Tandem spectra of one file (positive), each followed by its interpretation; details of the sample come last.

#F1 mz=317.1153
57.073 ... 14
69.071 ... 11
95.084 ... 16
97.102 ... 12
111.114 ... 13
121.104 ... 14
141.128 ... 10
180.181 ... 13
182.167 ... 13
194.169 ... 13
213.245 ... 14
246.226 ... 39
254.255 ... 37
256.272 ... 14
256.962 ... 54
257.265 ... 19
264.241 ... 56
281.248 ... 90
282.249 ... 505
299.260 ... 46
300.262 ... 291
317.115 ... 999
Ion formula probably C16H22KO4+. This ion alone may not settle the call. Elutes at 1.0 min.

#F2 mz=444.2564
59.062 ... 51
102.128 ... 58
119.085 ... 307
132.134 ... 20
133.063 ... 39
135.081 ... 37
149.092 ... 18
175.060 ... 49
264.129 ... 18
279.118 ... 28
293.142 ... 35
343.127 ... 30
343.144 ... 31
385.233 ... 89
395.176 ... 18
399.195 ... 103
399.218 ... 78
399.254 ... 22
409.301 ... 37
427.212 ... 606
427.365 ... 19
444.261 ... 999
By mass alone: 135.081 C9H11O+, 119.085 C9H11+, 102.128 C6H16N+. Elutes at 1.0 min.

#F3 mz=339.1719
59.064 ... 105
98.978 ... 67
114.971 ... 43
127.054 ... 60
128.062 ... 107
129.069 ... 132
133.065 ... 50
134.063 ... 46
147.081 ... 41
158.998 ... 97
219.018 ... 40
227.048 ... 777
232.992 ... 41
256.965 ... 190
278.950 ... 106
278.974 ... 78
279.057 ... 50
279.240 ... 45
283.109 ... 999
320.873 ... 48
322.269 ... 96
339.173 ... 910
Mass differences fit C4H8 to 283.109. By mass alone: 129.069 C10H9+, 127.054 C10H7+. Tentative formulas, best first: C18H28O4P+ 0.13. Elutes at 1.1 min.

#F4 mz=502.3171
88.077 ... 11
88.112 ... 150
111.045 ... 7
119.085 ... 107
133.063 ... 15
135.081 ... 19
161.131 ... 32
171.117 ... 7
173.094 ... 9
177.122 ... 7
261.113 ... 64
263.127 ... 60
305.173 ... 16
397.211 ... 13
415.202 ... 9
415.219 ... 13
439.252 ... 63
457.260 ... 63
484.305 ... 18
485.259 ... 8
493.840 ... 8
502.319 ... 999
Mass differences fit H2O to 484.305, C2H7N to 457.260. By mass alone: 119.085 C9H11+, 88.112 C5H14N+. Elutes at 1.1 min.

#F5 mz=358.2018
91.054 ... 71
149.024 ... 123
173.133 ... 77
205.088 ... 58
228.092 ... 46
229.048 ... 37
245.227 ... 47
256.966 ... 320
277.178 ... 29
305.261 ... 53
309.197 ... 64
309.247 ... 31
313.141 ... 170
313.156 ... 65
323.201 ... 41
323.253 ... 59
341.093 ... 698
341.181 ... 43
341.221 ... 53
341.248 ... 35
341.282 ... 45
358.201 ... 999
By mass alone: 173.133 C13H17+, 91.054 C7H7+. Elutes at 1.1 min.

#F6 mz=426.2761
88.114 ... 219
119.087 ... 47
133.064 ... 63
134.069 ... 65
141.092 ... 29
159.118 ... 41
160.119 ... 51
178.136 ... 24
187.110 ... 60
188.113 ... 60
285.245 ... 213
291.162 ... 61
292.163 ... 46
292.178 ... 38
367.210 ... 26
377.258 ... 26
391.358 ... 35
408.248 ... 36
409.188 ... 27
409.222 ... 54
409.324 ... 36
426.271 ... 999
By mass alone: 159.118 C12H15+. Elutes at 1.2 min.

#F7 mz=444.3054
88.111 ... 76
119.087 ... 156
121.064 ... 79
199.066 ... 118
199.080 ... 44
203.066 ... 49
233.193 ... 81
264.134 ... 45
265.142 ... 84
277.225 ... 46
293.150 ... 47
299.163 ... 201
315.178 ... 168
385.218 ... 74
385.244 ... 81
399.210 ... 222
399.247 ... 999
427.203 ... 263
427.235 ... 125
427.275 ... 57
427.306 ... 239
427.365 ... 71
Ion formula probably C26H42N3OS+. Elutes at 1.2 min.

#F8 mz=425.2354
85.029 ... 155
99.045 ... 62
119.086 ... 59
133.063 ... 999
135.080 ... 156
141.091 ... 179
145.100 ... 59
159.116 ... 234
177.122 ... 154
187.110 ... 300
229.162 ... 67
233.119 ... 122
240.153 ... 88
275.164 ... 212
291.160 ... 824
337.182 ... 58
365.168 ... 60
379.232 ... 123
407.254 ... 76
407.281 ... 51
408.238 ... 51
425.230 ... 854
By mass alone: 159.116 C12H15+, 141.091 C8H13O2+, 119.086 C9H11+, 85.029 C4H5O2+. Elutes at 1.2 min.

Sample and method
Organism: Mus musculus
Sample: strain: C57BL/6; material: sciatic nerve; treatment: high-fat diet plus streptozotocin; time: 16 weeks of age
Project: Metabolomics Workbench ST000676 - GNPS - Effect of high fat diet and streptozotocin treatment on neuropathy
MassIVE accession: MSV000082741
